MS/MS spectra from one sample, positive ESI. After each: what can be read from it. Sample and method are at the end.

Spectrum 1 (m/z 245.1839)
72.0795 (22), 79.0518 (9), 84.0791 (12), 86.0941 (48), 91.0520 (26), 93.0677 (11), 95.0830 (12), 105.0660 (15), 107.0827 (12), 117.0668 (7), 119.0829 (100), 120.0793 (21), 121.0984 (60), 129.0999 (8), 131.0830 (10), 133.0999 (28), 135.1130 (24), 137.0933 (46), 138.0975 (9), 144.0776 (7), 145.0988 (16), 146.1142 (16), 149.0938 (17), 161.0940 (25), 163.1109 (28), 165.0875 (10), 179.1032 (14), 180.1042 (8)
Tentative composition C12H25N2O3+. This scan alone may not settle the call. RT = 2.8 min

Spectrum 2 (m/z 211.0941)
81.0676 (2), 91.0515 (2), 93.0676 (2), 95.0470 (2), 103.0521 (3), 107.0466 (3), 121.0622 (10), 123.0416 (100, C7H7O2+), 124.0454 (6), 137.0571 (3), 147.0771 (3), 149.0573 (46, C9H9O2+), 150.0600 (4), 165.0886 (10, C10H13O2+), 193.0833 (3)
Tentatively O=C(O)CCCCc1cc(O)cc(O)c1 (C11H14O4, [M+H]+). RT = 2.9 min.
Candidates for C11H14O4 [M+H]+, with the chance of each: O=C(O)CCCCc1cc(O)cc(O)c1 59%; 5-34DiHydroxyPhenylValeric acid, O=C(O)CCCCc1ccc(O)c(O)c1 6%; not listed 35%

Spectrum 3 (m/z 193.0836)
68.9950 (3), 79.0531 (2), 91.0534 (10, C7H7+), 93.0678 (6, C7H9+), 95.0468 (3), 103.0513 (9), 105.0413 (3), 105.0667 (7), 107.0457 (2), 121.0620 (8), 123.0416 (100, C7H7O2+), 124.0461 (3), 128.0485 (13), 129.0666 (3), 131.0828 (4), 132.0417 (4), 133.0988 (8), 135.1127 (3), 137.0558 (2), 146.0584 (9), 147.0731 (2), 149.0567 (32), 160.0480 (2), 165.0895 (7, C10H13O2+)
Ion C11H13O3+, likely [M+H-H2O]+ of C11H14O4; structure open. This scan alone may not settle the call. RT = 2.9 min.
Candidates for C11H14O4 [M+H-H2O]+, with the chance of each: O=C(O)CCCCc1cc(O)cc(O)c1 35%; not listed 65%

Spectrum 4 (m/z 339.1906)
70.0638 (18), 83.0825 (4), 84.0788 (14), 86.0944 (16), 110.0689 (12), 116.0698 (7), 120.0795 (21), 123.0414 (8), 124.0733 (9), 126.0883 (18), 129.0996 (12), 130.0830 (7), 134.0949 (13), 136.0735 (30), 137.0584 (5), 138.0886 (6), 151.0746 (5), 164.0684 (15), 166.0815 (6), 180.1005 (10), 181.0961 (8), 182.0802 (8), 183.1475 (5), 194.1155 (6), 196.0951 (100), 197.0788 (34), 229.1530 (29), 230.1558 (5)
By mass alone: 134.0949 C9H12N+, 116.0698 C5H10NO2+, 86.0944 C5H12N+, 84.0788 C5H10N+, 70.0638 C4H8N+. Tentative formulas, best first: C17H27N2O5+, score 0.34. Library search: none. RT = 2.9 min

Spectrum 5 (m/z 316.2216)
84.0800 (8, C5H10N+), 86.0947 (49, C5H12N+), 87.0974 (3), 103.0519 (11, C8H7+), 104.0556 (6), 110.0689 (4, C5H8N3+), 120.0785 (100), 121.0815 (71), 124.0738 (3), 129.0992 (4), 130.0616 (10), 130.0838 (4, C6H12NO2+), 132.0790 (18, C9H10N+), 142.0620 (7), 144.0773 (13), 146.0585 (6, C9H8NO+), 156.0770 (3), 157.1314 (28, C8H17N2O+), 158.1350 (3), 159.0894 (48, C10H11N2+), 160.0916 (3), 166.0849 (3), 167.0848 (4), 170.0580 (10, C11H8NO+), 180.0990 (5), 188.0678 (7), 194.1081 (3), 245.1856 (4)
Tentative composition C15H30N3O4+. This scan alone may not settle the call. RT = 2.9 min

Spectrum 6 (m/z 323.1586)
96.0787 (2), 120.0784 (3), 122.0573 (3), 124.0732 (16, C7H10NO+), 126.0891 (3), 136.0733 (46, C8H10NO+), 137.0762 (3), 164.0683 (100, C9H10NO2+), 165.0715 (9), 182.0789 (14, C9H12NO3+)
Tentative composition C16H23N2O5+. RT = 2.9 min

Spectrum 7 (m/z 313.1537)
84.0782 (3), 86.0948 (12, C5H12N+), 103.0518 (9), 107.0473 (7, C7H7O+), 110.0686 (10), 120.0783 (100), 121.0822 (9), 130.0626 (9, C9H8N+), 144.0791 (2), 146.0576 (5, C9H8NO+), 157.1321 (3), 166.0590 (3), 166.0826 (3), 176.0798 (4), 180.1000 (2), 188.0683 (5, C11H10NO2+), 194.0910 (2), 221.1016 (7), 234.0891 (4), 239.1124 (3), 249.0971 (6), 250.0799 (3), 267.1064 (8)
[M+H]+ of C18H20N2O3; probably Phe-Phe, NC(Cc1ccccc1)C(=O)NC(Cc1ccccc1)C(=O)O or a near isomer. Likely class: Carboxylic acids and derivatives. RT = 2.9 min.
Candidates for C18H20N2O3 [M+H]+, with the chance of each: Phe-Phe, NC(Cc1ccccc1)C(=O)NC(Cc1ccccc1)C(=O)O 83%; not listed 17%

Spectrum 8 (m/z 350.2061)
70.0645 (5, C4H8N+), 72.0800 (5, C4H10N+), 84.0422 (5), 84.0786 (13), 86.0948 (62, C5H12N+), 87.0974 (6), 110.0689 (9, C5H8N3+), 120.0786 (100), 121.0816 (10), 124.0734 (4, C7H10NO+), 129.0996 (17), 130.0823 (6), 133.0640 (5, C9H9O+), 136.0733 (9, C8H10NO+), 149.0579 (11, C9H9O2+), 150.0891 (5, C9H12NO+), 157.1317 (41, C8H17N2O+), 159.0886 (6), 164.0658 (4), 166.0851 (14, C9H12NO2+), 180.1003 (18, C10H14NO2+), 187.0919 (5), 191.1137 (11), 201.1213 (7, C9H17N2O3+), 223.1525 (5), 348.1898 (5), 348.2235 (4), 350.2032 (5, precursor)
Ion C18H28N3O4+, likely [M+H]+ of C18H27N3O4; structure open. This scan alone may not settle the call. RT = 3.0 min.
Candidates for C18H27N3O4 [M+H]+, with the chance of each: Ala-Leu-Phe, CC(C)CC(NC(=O)C(C)N)C(=O)NC(Cc1ccccc1)C(=O)O 8%; Leu-Ala-Phe, CC(C)CC(N)C(=O)NC(C)C(=O)NC(Cc1ccccc1)C(=O)O 7%; Ala-Phe-Leu, CC(C)CC(NC(=O)C(Cc1ccccc1)NC(=O)C(C)N)C(=O)O 4%; Ala-Ile-Phe, CCC(C)C(NC(=O)C(C)N)C(=O)NC(Cc1ccccc1)C(=O)O 3%; not listed 78%

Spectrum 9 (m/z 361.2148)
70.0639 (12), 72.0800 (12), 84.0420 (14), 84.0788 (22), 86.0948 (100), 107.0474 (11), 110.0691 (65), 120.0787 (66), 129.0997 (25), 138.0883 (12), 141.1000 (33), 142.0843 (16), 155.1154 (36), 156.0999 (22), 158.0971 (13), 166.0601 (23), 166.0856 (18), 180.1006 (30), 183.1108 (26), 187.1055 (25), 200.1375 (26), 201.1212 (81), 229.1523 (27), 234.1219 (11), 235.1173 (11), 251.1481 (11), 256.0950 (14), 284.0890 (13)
Ion C16H30N3O6+, likely [M+H]+ of C16H29N3O6; structure open. Likely class: Polypeptides. The selected precursor is its M+1 isotope peak. RT = 3.0 min

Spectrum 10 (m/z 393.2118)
70.0637 (6, C4H8N+), 84.0790 (7, C5H10N+), 86.0946 (16, C5H12N+), 91.0516 (5), 110.0684 (6), 120.0784 (100), 121.0812 (13), 129.0997 (10, C6H13N2O+), 130.0625 (26), 132.0988 (5), 136.0725 (20), 141.1001 (4, C7H13N2O+), 159.0879 (6), 166.0840 (6, C9H12NO2+), 172.0732 (10, C11H10NO+), 175.0844 (30, C10H11N2O+), 180.0995 (9, C10H14NO2+), 189.1012 (8, C11H13N2O+), 200.0685 (15, C12H10NO2+), 201.1217 (11, C9H17N2O3+), 217.0948 (13, C12H13N2O2+), 234.1218 (26, C12H16N3O2+), 235.1048 (5, C12H15N2O3+), 235.1240 (5), 263.1395 (7), 271.1421 (6, C16H19N2O2+), 279.1698 (5), 359.1614 (5)
Ion C19H29N4O5+, likely [M+H]+ of C19H28N4O5; structure open. Likely class: Polypeptides. RT = 3.0 min.
Candidates for C19H28N4O5 [M+H]+, with the chance of each: Asn-Phe-Leu, CC(C)CC(NC(=O)C(Cc1ccccc1)NC(=O)C(N)CC(N)=O)C(=O)O 30%; Asn-Phe-Ile, CCC(C)C(NC(=O)C(Cc1ccccc1)NC(=O)C(N)CC(N)=O)C(=O)O 9%; not listed 61%

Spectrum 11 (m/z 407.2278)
70.0637 (4), 84.0423 (12), 84.0788 (4, C5H10N+), 86.0946 (24, C5H12N+), 102.0525 (11), 120.0783 (100), 121.0812 (8), 129.0632 (6, C5H9N2O2+), 129.0997 (12, C6H13N2O+), 132.0998 (6, C6H14NO2+), 136.0725 (6), 159.0894 (4, C10H11N2+), 166.0844 (14, C9H12NO2+), 173.1257 (4), 180.0994 (7, C10H14NO2+), 186.0894 (10, C12H12NO+), 188.0690 (6, C11H10NO2+), 196.1427 (11, C10H18N3O+), 197.1263 (14, C10H17N2O2+), 204.1010 (5), 207.1102 (5, C11H15N2O2+), 214.1537 (7), 215.1367 (8, C10H19N2O3+), 230.1263 (4), 231.1107 (25, C13H15N2O2+), 249.1217 (23, C13H17N2O3+), 279.1667 (5, C15H23N2O3+), 389.2186 (4)
Tentatively Gln-Leu-Phe, CC(C)CC(NC(=O)C(N)CCC(N)=O)C(=O)NC(Cc1ccccc1)C(=O)O or a related isomer (C20H30N4O5, [M+H]+). Likely class: Polypeptides. RT = 3.0 min

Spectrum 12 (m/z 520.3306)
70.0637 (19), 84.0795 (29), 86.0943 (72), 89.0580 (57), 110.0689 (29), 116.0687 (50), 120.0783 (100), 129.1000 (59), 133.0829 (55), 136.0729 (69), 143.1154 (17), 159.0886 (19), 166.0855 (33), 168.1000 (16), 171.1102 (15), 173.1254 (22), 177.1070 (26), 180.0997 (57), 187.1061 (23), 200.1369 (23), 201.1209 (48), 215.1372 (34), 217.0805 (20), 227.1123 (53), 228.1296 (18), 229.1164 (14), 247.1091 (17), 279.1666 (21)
Ion formula C22H50NO12+; adduct and structure open. This scan alone may not settle the call. RT = 3.0 min

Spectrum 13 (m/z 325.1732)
70.0647 (7, C4H8N+), 83.0839 (11, C6H11+), 84.0798 (11, C5H10N+), 86.0954 (8, C5H12N+), 110.0686 (14), 120.0777 (25), 121.0814 (6), 122.0573 (10), 124.0723 (16), 126.0881 (28), 129.1013 (12, C6H13N2O+), 136.0734 (75, C8H10NO+), 137.0583 (5, C8H9O2+), 137.0752 (9), 138.0885 (6), 148.1121 (5), 156.0759 (6), 164.0681 (100, C9H10NO2+), 165.0531 (7, C9H9O3+), 165.0686 (11), 166.0860 (7), 180.0992 (17, C10H14NO2+), 181.0944 (5, C9H13N2O2+), 182.0793 (28, C9H12NO3+), 184.0882 (5), 249.1598 (5), 260.1028 (5), 323.1992 (7)
Tentative composition C16H25N2O5+. This spectrum alone may not be enough to confirm it. RT = 3.0 min

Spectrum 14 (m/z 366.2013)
72.0801 (4), 84.0794 (11, C5H10N+), 86.0942 (42), 87.0528 (5), 110.0683 (7), 120.0786 (77), 121.0830 (11), 124.0747 (4), 128.1049 (8, C7H14NO+), 129.0999 (16, C6H13N2O+), 136.0728 (16), 144.0792 (8, C10H10N+), 159.0899 (4), 162.0898 (10, C10H12NO+), 166.0852 (12, C9H12NO2+), 168.0986 (4), 173.1261 (100, C8H17N2O2+), 174.1303 (7), 180.0989 (12, C10H14NO2+), 181.1017 (5), 185.0979 (4), 188.0705 (5), 201.1216 (9, C9H17N2O3+), 207.1107 (30, C11H15N2O2+), 247.1404 (4), 283.0930 (5), 348.2198 (4), 364.2145 (5)
Tentatively Ser-Leu-Phe, CC(C)CC(NC(=O)C(N)CO)C(=O)NC(Cc1ccccc1)C(=O)O or a related isomer (C18H27N3O5, [M+H]+). Likely class: Polypeptides. RT = 3.0 min.
Candidates for C18H27N3O5 [M+H]+, with the chance of each: Ser-Leu-Phe, CC(C)CC(NC(=O)C(N)CO)C(=O)NC(Cc1ccccc1)C(=O)O 25%; Ser-Ile-Phe, CCC(C)C(NC(=O)C(N)CO)C(=O)NC(Cc1ccccc1)C(=O)O 7%; not listed 68%

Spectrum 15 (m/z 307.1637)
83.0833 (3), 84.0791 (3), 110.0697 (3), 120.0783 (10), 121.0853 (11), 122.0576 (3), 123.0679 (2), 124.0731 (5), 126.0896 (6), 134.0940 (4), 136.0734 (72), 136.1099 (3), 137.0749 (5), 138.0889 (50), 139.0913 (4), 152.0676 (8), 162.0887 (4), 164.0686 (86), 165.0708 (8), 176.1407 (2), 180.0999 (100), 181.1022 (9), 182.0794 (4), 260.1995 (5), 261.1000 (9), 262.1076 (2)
Tentative formulas, best first: C16H23N2O4+, score 0.61. Top candidate: [M+H]+ of C16H22N2O4. If C16H23N2O4+: main product ions: 180.0999 C10H14NO2+, 164.0686 C9H10NO2+, 162.0887 C10H12NO+, 138.0889 C8H12NO+, 136.0734 C8H10NO+, 134.0940 C9H12N+, 126.0896 C7H12NO+, 121.0853 C5H13O3+. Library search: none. RT = 3.0 min

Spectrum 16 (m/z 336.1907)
84.0786 (10), 86.0951 (39, C5H12N+), 103.0511 (4), 110.0695 (7, C5H8N3+), 120.0785 (100), 121.0807 (10), 124.0731 (9), 126.0892 (4, C7H12NO+), 130.0837 (6, C6H12NO2+), 132.0787 (4, C9H10N+), 132.1024 (4), 133.0625 (4), 136.0725 (5), 138.0877 (4), 143.1160 (45, C7H15N2O+), 148.0738 (6, C9H10NO+), 151.0371 (7, C8H7O3+), 156.0724 (4), 164.0696 (3), 166.0848 (16, C9H12NO2+), 177.1003 (12, C10H13N2O+), 180.0997 (14, C10H14NO2+), 194.0798 (3), 196.0950 (12, C10H14NO3+), 197.0802 (4), 210.1075 (4), 214.1058 (8, C10H16NO4+), 334.1711 (4)
Tentatively Gly-Leu-Phe, CC(C)CC(NC(=O)CN)C(=O)NC(Cc1ccccc1)C(=O)O or a related isomer (C17H25N3O4, [M+H]+). RT = 3.0 min.
Candidates for C17H25N3O4 [M+H]+, with the chance of each: Gly-Leu-Phe, CC(C)CC(NC(=O)CN)C(=O)NC(Cc1ccccc1)C(=O)O 30%; Gly-Phe-Leu, CC(C)CC(NC(=O)C(Cc1ccccc1)NC(=O)CN)C(=O)O 7%; Leu-Gly-Phe, CC(C)CC(N)C(=O)NCC(=O)NC(Cc1ccccc1)C(=O)O 6%; Gly-Phe-Ile, CCC(C)C(NC(=O)C(Cc1ccccc1)NC(=O)CN)C(=O)O 5%; Gly-Ile-Phe, CCC(C)C(NC(=O)CN)C(=O)NC(Cc1ccccc1)C(=O)O 3%; not listed 49%

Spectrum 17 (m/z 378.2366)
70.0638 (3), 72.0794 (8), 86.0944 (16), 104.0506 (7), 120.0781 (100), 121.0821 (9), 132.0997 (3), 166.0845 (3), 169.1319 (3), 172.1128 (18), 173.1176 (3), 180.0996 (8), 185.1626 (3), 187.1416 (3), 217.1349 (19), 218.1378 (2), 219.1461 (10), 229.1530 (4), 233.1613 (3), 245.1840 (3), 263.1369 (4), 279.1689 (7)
Ion formula C20H32N3O4+; adduct and structure open. RT = 3.1 min

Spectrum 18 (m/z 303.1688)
84.0791 (6, C5H10N+), 96.0795 (4, C6H10N+), 103.0526 (4), 104.0494 (4), 107.0466 (9), 110.0680 (4), 119.0833 (7, C9H11+), 120.0786 (15), 121.0854 (9, C5H13O3+), 124.0731 (14, C7H10NO+), 126.0888 (4, C7H12NO+), 132.0789 (4, C9H10N+), 133.0638 (4, C9H9O+), 134.0927 (5), 136.0736 (23, C8H10NO+), 138.0888 (31, C8H12NO+), 159.1155 (7, C12H15+), 162.0892 (4, C10H12NO+), 164.0680 (27, C9H10NO2+), 166.0856 (3), 171.0785 (3), 174.0623 (3), 180.0997 (100, C10H14NO2+), 181.1027 (10), 203.1391 (4), 233.0654 (7), 261.1009 (37), 265.1182 (3)
Tentative composition C17H23N2O3+. This scan alone may not settle the call. RT = 3.1 min

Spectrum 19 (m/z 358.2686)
84.0788 (4, C5H10N+), 86.0946 (100, C5H12N+), 87.0975 (7), 98.0953 (3), 110.0669 (3), 120.0777 (8), 124.0731 (2), 126.0881 (3), 129.0982 (4), 130.0635 (2), 130.0853 (4), 132.1003 (5, C6H14NO2+), 136.0736 (3), 163.1205 (3), 166.0860 (2), 180.0991 (10, C10H14NO2+), 199.1788 (35, C11H23N2O+), 200.1808 (4), 201.1204 (3), 227.1739 (4, C12H23N2O2+), 245.1834 (19, C12H25N2O3+), 246.1872 (2), 311.1133 (2), 356.1488 (2)
Ion C18H36N3O4+, likely [M+H]+ of C18H35N3O4; structure open. RT = 3.1 min.
Candidates for C18H35N3O4 [M+H]+, with the chance of each: Leu-leu-leu, CC(C)CC(N)C(=O)NC(CC(C)C)C(=O)NC(CC(C)C)C(=O)O 15%; Ile-Ile-Ile, CCC(C)C(N)C(=O)NC(C(=O)NC(C(=O)O)C(C)CC)C(C)CC 4%; not listed 81%

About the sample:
Sample origin: Homo sapiens
Mass spectrometer: maXis
Method: positive polarity, maXis Q-TOF
Material: homogenized human fecal material
Title: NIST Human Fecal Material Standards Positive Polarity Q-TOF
